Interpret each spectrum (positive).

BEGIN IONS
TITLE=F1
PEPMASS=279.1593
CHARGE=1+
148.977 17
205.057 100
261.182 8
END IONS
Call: Composition C16H23O4+; not identified further. This scan alone may not settle the call. Some main peaks are unassigned, so the spectrum may be mixed. RT 533 s.

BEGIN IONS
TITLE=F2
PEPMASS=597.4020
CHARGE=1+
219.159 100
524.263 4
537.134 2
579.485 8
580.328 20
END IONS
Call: Tentatively Cn1c(=O)n(Cc2cc(C(C)(C)C)c(O)c(C(C)(C)C)c2)c(=O)n(Cc2cc(C(C)(C)C)c(O)c(C(C)(C)C)c2)c1=O (C34H49N3O5, [M+NH4]+). Another ion of the same compound would help confirm this. Estimated probability 0.69. RT 557 s.
Annotated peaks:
219.159 = C11H23O4+

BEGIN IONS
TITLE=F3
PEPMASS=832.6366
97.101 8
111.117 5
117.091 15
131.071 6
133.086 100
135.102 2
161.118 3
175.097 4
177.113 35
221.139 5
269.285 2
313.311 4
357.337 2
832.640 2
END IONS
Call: [M+NH4]+ of C42H86O14; a weak lead is CCCCCCCCCCCCCCCCOCCOCCOCCOCCOCCOCCOCCOCCOCCOCCOCCOCCOCCO or something close to it. Estimated probability 0.56. RT 565 s.
Annotated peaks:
832.640 = C42H90NO14+ precursor
313.311 = C20H41O2+
221.139 = C10H21O5+
177.113 = C8H17O4+
175.097 = C8H15O4+
133.086 = C6H13O3+
131.071 = C6H11O3+
117.091 = C6H13O2+
111.117 = C8H15+
97.101 = C7H13+
Structure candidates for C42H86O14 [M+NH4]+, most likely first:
56% CCCCCCCCCCCCCCCCOCCOCCOCCOCCOCCOCCOCCOCCOCCOCCOCCOCCOCCO
44% something else

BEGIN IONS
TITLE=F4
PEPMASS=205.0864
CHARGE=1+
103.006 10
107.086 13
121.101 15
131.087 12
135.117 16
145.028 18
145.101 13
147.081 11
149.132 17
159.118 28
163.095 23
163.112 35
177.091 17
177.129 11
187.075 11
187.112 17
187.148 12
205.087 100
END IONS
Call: Tentative composition C12H13O3+. This scan alone may not settle the call. RT 537 s.

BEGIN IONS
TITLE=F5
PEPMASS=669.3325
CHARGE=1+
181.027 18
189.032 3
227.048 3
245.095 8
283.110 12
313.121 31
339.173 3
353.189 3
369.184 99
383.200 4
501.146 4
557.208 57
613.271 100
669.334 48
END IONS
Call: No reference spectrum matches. Tentative formulas, best first: C34H55O9P2+ (score 0.20, explains 100%). Mass differences fit C4H8 to 613.271. RT 489 s.

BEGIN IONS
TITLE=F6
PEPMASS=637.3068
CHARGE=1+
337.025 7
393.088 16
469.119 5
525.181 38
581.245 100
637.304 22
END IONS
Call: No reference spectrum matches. Tentative formulas, best first: C29H49O15+ (score 0.82, explains 93%). Top candidate: [M+H]+ of C29H48O15. Under C29H49O15+: fragment formulas: 581.245 C25H41O15+, 525.181 C21H33O15+, 469.119 C17H25O15+, 393.088 C11H21O15+, 337.025 C7H13O15+. Mass differences fit C4H8 to 581.245. RT 509 s.

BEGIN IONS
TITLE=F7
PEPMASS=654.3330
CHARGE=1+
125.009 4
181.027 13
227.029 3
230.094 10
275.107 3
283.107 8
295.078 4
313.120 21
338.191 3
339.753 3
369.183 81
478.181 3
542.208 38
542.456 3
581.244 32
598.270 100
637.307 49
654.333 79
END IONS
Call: Tentative composition C33H54NO8P2+. This scan alone may not settle the call. Estimated probability 0.73. RT 486 s.
Annotated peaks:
654.333 = C33H54NO8P2+ precursor
637.307 = C33H51O8P2+ (loss of NH3)
598.270 = C29H46NO8P2+ (loss of C4H8)
581.244 = C29H43O8P2+ (loss of C4H11N)
542.208 = C25H38NO8P2+ (loss of C8H16)
369.183 = C19H30O5P+
313.120 = C15H22O5P+
230.094 = C10H17NO3P+
181.027 = C5H10O5P+

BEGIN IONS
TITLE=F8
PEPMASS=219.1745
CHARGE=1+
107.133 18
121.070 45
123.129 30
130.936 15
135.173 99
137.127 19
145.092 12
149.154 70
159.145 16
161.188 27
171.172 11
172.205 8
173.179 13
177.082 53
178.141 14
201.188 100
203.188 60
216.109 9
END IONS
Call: Tentative composition C15H23O+. This scan alone may not settle the call. Some main peaks are unassigned, so the spectrum may be mixed. RT 494 s.

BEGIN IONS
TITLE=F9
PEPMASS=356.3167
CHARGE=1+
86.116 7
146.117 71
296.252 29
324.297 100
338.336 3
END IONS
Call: Tentative composition C21H42NO3+. Some main peaks are unassigned, so the spectrum may be mixed. RT 567 s.

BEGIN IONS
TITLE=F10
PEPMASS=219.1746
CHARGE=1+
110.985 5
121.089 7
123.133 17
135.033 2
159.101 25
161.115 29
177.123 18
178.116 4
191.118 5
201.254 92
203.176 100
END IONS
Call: Tentative composition C15H23O+. This scan alone may not settle the call. Some main peaks are unassigned, so the spectrum may be mixed. RT 549 s.

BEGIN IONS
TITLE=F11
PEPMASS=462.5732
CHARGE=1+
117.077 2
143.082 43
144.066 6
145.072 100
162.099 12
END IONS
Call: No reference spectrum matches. No confident formula. Low-mass fragments fit 144.066 C6H10NO3+, 143.082 C6H11N2O2+. RT 581 s.

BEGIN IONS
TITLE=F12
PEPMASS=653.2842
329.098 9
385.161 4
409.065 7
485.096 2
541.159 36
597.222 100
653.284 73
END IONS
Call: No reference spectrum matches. Tentative formulas, best first: C36H40F3N2O6+ (score 0.47, explains 96%). Mass differences fit C4H8 to 597.222. RT 578 s.

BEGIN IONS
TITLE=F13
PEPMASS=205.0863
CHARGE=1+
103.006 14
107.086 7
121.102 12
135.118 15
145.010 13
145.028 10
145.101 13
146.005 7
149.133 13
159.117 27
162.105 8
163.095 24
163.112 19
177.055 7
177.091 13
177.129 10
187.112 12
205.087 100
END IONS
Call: Tentative composition C12H13O3+. This scan alone may not settle the call. RT 510 s.

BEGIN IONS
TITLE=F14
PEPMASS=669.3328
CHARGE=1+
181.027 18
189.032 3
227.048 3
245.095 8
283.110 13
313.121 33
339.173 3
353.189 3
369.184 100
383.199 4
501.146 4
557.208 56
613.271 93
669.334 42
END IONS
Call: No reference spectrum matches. Tentative formulas, best first: C34H55O9P2+ (score 0.18, explains 98%). Mass differences fit C4H8 to 613.271. RT 522 s.

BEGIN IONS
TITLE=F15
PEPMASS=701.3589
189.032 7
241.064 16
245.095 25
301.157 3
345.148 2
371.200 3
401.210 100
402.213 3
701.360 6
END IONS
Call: Tentative composition C35H59O10P2+. Estimated probability 0.75. RT 505 s.
Annotated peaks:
701.360 = C35H59O10P2+ precursor
401.210 = C20H34O6P+
245.095 = C11H18O4P+
241.064 = C11H14O4P+
189.032 = C7H10O4P+

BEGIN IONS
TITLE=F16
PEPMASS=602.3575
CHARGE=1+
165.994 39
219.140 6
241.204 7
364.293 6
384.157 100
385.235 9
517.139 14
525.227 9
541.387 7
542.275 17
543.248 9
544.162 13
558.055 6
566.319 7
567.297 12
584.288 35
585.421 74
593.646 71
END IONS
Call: Composition C34H49N3NaO5+; not identified further. This scan alone may not settle the call. RT 554 s.

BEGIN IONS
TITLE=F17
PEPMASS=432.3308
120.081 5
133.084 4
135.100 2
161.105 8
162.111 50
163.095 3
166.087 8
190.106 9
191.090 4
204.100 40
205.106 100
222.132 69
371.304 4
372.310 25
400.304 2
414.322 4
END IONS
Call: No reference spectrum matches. No confident formula. Mass differences fit C2H4O2 to 372.310. Low-mass fragments fit 166.087 C9H12NO2+. RT 501 s.

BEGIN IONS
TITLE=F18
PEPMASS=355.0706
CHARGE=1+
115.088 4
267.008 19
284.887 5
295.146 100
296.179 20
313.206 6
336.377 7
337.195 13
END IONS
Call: Likely siloxane background ion. This scan alone may not settle the call. Estimated probability 0.93. RT 527 s.

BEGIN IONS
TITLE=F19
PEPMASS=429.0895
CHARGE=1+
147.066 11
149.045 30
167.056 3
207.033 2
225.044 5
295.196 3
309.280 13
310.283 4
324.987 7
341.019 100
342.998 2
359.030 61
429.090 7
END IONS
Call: Likely siloxane background ion. Estimated probability 0.95. RT 562 s.

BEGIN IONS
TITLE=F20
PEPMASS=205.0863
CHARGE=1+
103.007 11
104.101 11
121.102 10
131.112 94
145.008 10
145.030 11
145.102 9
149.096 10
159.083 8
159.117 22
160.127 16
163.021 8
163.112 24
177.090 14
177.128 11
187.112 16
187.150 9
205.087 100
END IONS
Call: Tentative composition C12H13O3+. This scan alone may not settle the call. RT 558 s.

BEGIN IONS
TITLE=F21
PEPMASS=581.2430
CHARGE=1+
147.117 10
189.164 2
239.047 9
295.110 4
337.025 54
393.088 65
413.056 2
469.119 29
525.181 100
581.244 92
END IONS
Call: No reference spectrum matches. Tentative formulas, best first: C29H43O8P2+ (score 0.23, explains 100%); C23H42NaO15+ (score 0.14, explains 100%). Mass differences fit C4H8 to 525.181. Low-mass fragments fit 147.117 C11H15+. RT 477 s.

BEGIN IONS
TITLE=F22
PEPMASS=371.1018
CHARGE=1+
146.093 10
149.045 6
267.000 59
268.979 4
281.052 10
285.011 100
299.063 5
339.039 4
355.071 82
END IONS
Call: Likely siloxane background ion. Estimated probability 0.95. RT 514 s.

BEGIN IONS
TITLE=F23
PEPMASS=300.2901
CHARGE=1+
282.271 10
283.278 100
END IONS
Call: Composition C18H38NO2+; not identified further. Some main peaks are unassigned, so the spectrum may be mixed. RT 529 s.

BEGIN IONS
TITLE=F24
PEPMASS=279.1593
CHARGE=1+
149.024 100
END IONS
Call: [M+H]+ of C16H22O4; a weak lead is Dibutyl phthalate, CCCCOC(=O)c1ccccc1C(=O)OCCCC or something close to it. Likely class: Benzene and substituted derivatives. Estimated probability 0.52. RT 493 s.
Annotated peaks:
149.024 = C8H5O3+ (loss of C8H18O)
Structure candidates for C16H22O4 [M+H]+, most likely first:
52% Dibutyl phthalate, CCCCOC(=O)c1ccccc1C(=O)OCCCC
7% Diisobutyl phthalate, CC(C)COC(=O)c1ccccc1C(=O)OCC(C)C
5% MEHP, CCCCC(CC)COC(=O)c1ccccc1C(=O)O
36% something else

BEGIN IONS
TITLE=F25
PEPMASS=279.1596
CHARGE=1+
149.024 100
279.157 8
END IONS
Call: [M+H]+ of C16H22O4; a weak lead is Dibutyl phthalate, CCCCOC(=O)c1ccccc1C(=O)OCCCC or something close to it. Likely class: Benzene and substituted derivatives. Estimated probability 0.52. RT 576 s.
Annotated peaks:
279.157 = C16H23O4+ precursor
149.024 = C8H5O3+ (loss of C8H18O)
Structure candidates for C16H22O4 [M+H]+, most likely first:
52% Dibutyl phthalate, CCCCOC(=O)c1ccccc1C(=O)OCCCC
7% Diisobutyl phthalate, CC(C)COC(=O)c1ccccc1C(=O)OCC(C)C
5% MEHP, CCCCC(CC)COC(=O)c1ccccc1C(=O)O
36% something else

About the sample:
Organism: Homo sapiens
Acquired on: LTQ Velos ETD
Preparation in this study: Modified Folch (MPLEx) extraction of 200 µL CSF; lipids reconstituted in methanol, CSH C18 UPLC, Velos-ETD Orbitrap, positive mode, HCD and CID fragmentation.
This injection: clinical group: reference population (no known metabolic disease); material: cerebrospinal fluid; method: lipidomics LC-MS/MS positive mode
Study: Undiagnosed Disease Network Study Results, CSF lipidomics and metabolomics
Tags: metabolomics, lipidomics, rare disease, undiagnosed diseases, cerebrospinal fluid
